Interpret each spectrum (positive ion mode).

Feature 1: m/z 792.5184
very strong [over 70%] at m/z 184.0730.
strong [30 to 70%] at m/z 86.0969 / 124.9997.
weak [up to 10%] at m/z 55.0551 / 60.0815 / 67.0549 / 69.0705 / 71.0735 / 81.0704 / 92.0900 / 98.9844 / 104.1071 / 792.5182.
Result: Tentatively the lipid PC 36:7;O (C44H74NO9P, [M+H]+). (p = 0.63). Collision energy 27.5.
Peak assignments: m/z 55.0551 C4H7+ | m/z 60.0815 C3H10N+ | m/z 67.0549 C5H7+ | m/z 69.0705 C5H9+ | m/z 81.0704 C6H9+ | m/z 86.0969 C5H12N+ | m/z 98.9844 H4O4P+ | m/z 124.9997 C2H6O4P+ | m/z 184.0730 C5H15NO4P+ | m/z 792.5182 C44H75NO9P+ precursor

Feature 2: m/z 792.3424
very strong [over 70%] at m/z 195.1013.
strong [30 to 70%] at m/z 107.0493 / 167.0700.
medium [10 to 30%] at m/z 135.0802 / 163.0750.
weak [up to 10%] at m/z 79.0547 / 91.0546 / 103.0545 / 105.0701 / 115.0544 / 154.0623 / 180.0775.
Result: Ion formula probably C39H54NO16+. (p = 0.61). Collision energy 27.5.
Peak assignments: m/z 79.0547 C6H7+ | m/z 91.0546 C7H7+ | m/z 103.0545 C8H7+ | m/z 105.0701 C8H9+ | m/z 107.0493 C7H7O+ | m/z 115.0544 C9H7+ | m/z 135.0802 C9H11O+ | m/z 163.0750 C10H11O2+ | m/z 167.0700 C9H11O3+ | m/z 195.1013 C11H15O3+

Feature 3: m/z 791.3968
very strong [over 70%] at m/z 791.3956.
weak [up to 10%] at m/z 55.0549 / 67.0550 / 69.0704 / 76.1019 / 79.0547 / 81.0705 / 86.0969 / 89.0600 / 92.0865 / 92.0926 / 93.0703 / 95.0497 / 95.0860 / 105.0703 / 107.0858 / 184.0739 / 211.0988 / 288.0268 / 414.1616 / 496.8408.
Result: Low-mass fragments fit 107.0858 C8H11+, 105.0703 C8H9+, 95.0860 C7H11+, 95.0497 C6H7O+, 93.0703 C7H9+, 89.0600 C4H9O2+, 86.0969 C5H12N+, 81.0705 C6H9+, 79.0547 C6H7+, 69.0704 C5H9+, 55.0549 C4H7+. Collision energy 27.5.

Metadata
Organism listed for the study: Prunus persica
Mass spectrometer: Q Exactive
Title: Reference metabolome of Prunus persica, several tissues, redundant spectra removed
